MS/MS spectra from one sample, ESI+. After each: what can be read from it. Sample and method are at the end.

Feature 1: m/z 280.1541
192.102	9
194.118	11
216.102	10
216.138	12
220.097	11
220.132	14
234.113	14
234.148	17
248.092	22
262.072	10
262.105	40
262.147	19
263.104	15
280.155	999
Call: Losses from the precursor: CH2O2 to 234.148, C2H6O to 234.113, CH2O2 + H2O to 216.138. Best ion formula, uncertain: C15H22NO4+. (p = 0.85). Eluted at 74 s.

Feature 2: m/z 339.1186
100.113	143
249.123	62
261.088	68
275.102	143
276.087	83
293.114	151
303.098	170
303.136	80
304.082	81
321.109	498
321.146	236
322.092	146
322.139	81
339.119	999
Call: Losses from the precursor: NH3 to 322.092, H2O to 321.109, 2 H2O to 303.098, CH2O2 to 293.114. Ion C15H19N2O7+, likely [M+H]+ of C15H18N2O7; structure open. (p = 0.86). Eluted at 75 s.

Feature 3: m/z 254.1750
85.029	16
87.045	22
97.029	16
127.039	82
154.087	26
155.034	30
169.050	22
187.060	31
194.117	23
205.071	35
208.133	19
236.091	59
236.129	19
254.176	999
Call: Losses from the precursor: C2H6O to 208.133. Small ions: 154.087 C8H12NO2+, 127.039 C6H7O3+, 97.029 C5H5O2+, 87.045 C4H7O2+, 85.029 C4H5O2+. Eluted at 75 s.

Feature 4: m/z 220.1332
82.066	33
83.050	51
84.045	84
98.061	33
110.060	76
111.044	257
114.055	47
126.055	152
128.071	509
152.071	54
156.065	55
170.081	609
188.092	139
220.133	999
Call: Ion C13H18NO2+, likely [M+H]+ of C13H17NO2; structure open. (p = 0.79). Eluted at 76 s.

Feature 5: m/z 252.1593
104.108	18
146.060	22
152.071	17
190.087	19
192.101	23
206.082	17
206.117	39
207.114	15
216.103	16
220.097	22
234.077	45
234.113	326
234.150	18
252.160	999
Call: Losses from the precursor: C2H6O to 206.117. Best ion formula, uncertain: C14H22NO3+. Eluted at 79 s.

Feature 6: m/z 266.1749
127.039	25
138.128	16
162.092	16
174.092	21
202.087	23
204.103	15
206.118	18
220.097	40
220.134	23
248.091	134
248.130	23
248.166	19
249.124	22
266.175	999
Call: Losses from the precursor: H2O to 248.166, C2H6O to 220.134. Small ions: 138.128 C9H16N+, 127.039 C6H7O3+. Eluted at 82 s.

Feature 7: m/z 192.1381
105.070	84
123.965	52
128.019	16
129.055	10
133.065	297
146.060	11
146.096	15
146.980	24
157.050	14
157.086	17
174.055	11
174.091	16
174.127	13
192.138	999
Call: Losses from the precursor: C3H9N to 133.065. Best ion formula, uncertain: C12H18NO+. This spectrum alone may not be enough to confirm it. (p = 0.84). Eluted at 85 s.
Candidates for C12H18NO [M]+, with the chance of each: trimethyl-[2-(4-methylphenyl)-2-oxoethyl]azanium, Cc1ccc(C(=O)C[N+](C)(C)C)cc1 0.18; other 0.82

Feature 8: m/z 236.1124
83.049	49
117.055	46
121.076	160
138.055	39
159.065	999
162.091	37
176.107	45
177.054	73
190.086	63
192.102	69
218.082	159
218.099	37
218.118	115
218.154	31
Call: Likely triacetin, CC(=O)OCC(COC(C)=O)OC(C)=O (C9H14O6, [M+NH4]+). (p = 0.78). Eluted at 92 s.
Candidates for C9H14O6 [M+NH4]+, with the chance of each: triacetin, CC(=O)OCC(COC(C)=O)OC(C)=O 0.78; 1,1-diacetyloxypropan-2-yl acetate, CC(=O)OC(C)C(OC(C)=O)OC(C)=O 0.04; other 0.18

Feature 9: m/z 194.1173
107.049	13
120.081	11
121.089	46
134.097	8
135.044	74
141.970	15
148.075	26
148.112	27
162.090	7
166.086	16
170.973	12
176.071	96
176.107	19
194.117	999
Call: Losses from the precursor: H2O to 176.107, CH2O2 to 148.112, C2H6O to 148.075, C3H9N to 135.044. Ion formula C11H16NO2+; adduct and structure open. (p = 1.00). Eluted at 92 s.

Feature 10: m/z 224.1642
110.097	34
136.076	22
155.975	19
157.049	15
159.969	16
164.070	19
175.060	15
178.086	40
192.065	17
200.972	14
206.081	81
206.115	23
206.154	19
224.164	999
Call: Losses from the precursor: H2O to 206.154. Ion formula C13H22NO2+; adduct and structure open. A better scan would help confirm this. Eluted at 115 s.

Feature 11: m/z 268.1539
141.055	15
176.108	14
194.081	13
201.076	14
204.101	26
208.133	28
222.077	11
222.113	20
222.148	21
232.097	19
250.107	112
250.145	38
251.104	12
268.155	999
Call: Losses from the precursor: H2O to 250.145, CH2O2 to 222.148, C2H6O to 222.113, C2H4O2 to 208.133. Ion formula C14H22NO4+; adduct and structure open. (p = 0.94). Eluted at 119 s.

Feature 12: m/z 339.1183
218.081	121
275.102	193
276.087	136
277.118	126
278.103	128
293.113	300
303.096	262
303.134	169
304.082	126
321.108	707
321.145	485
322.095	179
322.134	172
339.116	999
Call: Losses from the precursor: H2O to 321.108, H2O + NH3 to 304.082, CH2O2 to 293.113. Ion C15H19N2O7+, likely [M+H]+ of C15H18N2O7; structure open. (p = 0.85). Eluted at 120 s.

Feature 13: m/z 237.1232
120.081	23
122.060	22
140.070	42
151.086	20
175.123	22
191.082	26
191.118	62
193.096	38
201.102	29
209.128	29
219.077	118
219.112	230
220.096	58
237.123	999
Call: Losses from the precursor: NH3 to 220.096, H2O to 219.112, 2 H2O to 201.102, CH2O2 to 191.118. Best ion formula, uncertain: C12H17N2O3+. (p = 0.76). Eluted at 124 s.

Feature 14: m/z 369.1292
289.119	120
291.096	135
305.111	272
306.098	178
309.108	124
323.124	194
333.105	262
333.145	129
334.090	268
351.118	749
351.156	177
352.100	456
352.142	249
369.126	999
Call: Losses from the precursor: CH2O2 to 323.124, C2H4O2 to 309.108. Eluted at 129 s.

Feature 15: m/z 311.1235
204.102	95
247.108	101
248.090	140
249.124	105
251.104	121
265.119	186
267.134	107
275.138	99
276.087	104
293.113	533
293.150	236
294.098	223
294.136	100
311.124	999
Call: Losses from the precursor: NH3 to 294.098, H2O to 293.113, CH2O2 to 265.119, C2H4O2 to 251.104. Ion C14H19N2O6+, likely [M+H]+ of C14H18N2O6; structure open. (p = 0.86). Eluted at 129 s.

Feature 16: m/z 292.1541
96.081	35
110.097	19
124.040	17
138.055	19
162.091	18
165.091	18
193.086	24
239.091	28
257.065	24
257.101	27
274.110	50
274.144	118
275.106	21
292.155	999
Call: Losses from the precursor: H2O to 274.144. Ion C16H22NO4+, likely [M+H]+ of C16H21NO4; structure open. (p = 0.77). Eluted at 131 s.

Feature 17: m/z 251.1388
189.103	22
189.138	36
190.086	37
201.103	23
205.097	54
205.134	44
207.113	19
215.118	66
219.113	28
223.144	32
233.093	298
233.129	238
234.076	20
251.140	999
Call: Losses from the precursor: H2O to 233.129, 2 H2O to 215.118, CH2O2 to 205.134, C2H6O to 205.097. Ion C13H19N2O3+, likely [M+H]+ of C13H18N2O3; structure open. (p = 0.73). Eluted at 131 s.

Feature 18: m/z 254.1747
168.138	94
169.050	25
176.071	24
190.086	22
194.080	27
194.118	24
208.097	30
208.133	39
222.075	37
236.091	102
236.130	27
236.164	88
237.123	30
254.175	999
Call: Losses from the precursor: H2O to 236.164, C2H6O to 208.133. Best ion formula, uncertain: C14H24NO3+. Eluted at 137 s.

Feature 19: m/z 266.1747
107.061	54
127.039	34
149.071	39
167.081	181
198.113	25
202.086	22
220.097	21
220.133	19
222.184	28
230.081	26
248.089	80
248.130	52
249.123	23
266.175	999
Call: Losses from the precursor: CO2 to 222.184, C2H6O to 220.133, C5H8 to 198.113. Ion formula C15H24NO3+; adduct and structure open. A better scan would help confirm this. Eluted at 142 s.

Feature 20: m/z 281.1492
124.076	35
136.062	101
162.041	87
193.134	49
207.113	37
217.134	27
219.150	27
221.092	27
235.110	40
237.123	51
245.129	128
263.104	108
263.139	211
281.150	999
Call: Losses from the precursor: H2O to 263.139, 2 H2O to 245.129, CH2O2 + H2O to 217.134. Best ion formula, uncertain: C14H21N2O4+. (p = 0.57). Eluted at 145 s.

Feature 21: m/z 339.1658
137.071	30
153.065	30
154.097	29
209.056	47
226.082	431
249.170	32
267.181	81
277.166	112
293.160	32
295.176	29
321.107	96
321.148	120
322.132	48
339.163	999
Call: Small ions: 154.097 C7H12N3O+. Formula candidates: C15H23N4O5+ (score 0.41, explains 51%). Eluted at 150 s.

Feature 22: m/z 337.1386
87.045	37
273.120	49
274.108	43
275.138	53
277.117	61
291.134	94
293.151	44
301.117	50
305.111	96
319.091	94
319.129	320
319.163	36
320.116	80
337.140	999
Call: Losses from the precursor: H2O to 319.129, CO2 to 293.151, CH2O2 to 291.134. Ion C16H21N2O6+, likely [M+H]+ of C16H20N2O6; structure open. (p = 0.76). Eluted at 151 s.

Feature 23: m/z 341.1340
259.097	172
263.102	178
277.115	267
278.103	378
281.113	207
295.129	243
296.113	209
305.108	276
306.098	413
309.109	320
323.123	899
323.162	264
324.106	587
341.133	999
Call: Losses from the precursor: CH4O to 309.109, H2O + NH3 to 306.098, CH3NO to 296.113, CH2O2 to 295.129. Ion formula C15H21N2O7+; adduct and structure open. (p = 0.99). Eluted at 158 s.

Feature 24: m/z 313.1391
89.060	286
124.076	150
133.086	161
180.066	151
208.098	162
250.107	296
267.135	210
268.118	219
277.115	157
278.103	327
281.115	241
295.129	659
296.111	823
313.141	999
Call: Losses from the precursor: H2O to 295.129, CH4O to 281.115, H2O + NH3 to 278.103, CH3NO to 268.118. Ion formula C14H21N2O6+; adduct and structure open. (p = 0.91). Eluted at 163 s.

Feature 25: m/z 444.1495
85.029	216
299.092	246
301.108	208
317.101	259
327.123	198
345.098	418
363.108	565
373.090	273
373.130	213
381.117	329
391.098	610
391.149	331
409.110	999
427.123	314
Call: Ion formula C19H26NO11+; adduct and structure open. (p = 1.00). Eluted at 164 s.

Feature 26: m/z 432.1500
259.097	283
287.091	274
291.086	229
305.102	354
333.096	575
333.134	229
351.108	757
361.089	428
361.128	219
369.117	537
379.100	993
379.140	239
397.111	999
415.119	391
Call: Ion C18H26NO11+, likely [M+NH4]+ of C18H22O11; structure open. (p = 0.93). Eluted at 164 s.

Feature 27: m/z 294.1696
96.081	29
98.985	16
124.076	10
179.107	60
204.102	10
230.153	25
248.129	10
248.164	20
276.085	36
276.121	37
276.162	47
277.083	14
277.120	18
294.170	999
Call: Losses from the precursor: CH2O2 to 248.164, C2H6O to 248.129. Ion formula C16H24NO4+; adduct and structure open. Eluted at 165 s.

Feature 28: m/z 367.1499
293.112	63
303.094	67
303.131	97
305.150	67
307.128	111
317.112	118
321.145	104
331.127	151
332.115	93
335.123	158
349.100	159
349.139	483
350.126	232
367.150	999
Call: Losses from the precursor: H2O + NH3 to 332.115, CH2O2 to 321.145. Best ion formula, uncertain: C17H23N2O7+. Another ion of the same compound would help confirm this. (p = 0.88). Eluted at 166 s.

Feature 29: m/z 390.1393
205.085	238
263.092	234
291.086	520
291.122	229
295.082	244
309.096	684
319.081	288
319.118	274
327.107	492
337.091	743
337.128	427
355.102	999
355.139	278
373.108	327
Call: Formula candidates: C16H24NO10+ (score 0.72, explains 72%). If right, neutral C16H20O10, [M+NH4]+. Eluted at 168 s.

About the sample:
Source given for the study: environmental samples
Acquired on: Q Exactive
Sample metadata: method: acidic mobile phase; setting: surface seawater, pier; material: seawater dissolved organic matter
Study: 2D-DOM I
